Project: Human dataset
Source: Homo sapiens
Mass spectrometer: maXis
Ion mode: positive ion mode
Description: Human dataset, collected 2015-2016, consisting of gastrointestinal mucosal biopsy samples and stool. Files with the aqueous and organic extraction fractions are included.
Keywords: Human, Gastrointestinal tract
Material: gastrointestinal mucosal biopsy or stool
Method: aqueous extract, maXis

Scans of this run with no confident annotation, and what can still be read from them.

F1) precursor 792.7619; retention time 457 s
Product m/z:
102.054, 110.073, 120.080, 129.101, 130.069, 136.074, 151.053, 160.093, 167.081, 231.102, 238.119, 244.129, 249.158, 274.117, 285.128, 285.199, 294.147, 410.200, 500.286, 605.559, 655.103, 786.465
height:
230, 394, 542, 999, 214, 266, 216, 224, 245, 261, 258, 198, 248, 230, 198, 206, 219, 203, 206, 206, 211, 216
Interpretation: Small ions: 120.080 C8H10N+, 102.054 C4H8NO2+. Possible markers: 120.080 (phenylalanine immonium).

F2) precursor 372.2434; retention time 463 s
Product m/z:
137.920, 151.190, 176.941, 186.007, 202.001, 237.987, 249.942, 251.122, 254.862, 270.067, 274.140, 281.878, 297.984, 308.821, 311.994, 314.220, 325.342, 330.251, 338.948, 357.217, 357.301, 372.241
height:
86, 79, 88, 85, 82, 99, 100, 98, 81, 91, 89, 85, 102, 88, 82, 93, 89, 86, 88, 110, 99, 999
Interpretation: Best ion formula, uncertain: C25H30N3+. This scan alone may not settle the call.

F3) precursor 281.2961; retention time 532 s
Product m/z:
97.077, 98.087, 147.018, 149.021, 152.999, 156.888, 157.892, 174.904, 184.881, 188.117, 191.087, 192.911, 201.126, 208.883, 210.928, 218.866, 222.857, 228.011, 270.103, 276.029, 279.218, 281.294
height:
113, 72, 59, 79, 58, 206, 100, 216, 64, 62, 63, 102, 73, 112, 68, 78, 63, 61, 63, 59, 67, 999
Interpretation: Small ions: 97.077 C5H9N2+.

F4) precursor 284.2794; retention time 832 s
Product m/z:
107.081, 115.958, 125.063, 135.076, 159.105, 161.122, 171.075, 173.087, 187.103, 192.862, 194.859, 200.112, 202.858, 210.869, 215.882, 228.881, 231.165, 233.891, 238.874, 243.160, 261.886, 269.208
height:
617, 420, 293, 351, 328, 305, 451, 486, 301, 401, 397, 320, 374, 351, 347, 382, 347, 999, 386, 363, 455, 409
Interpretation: No confident match or formula.
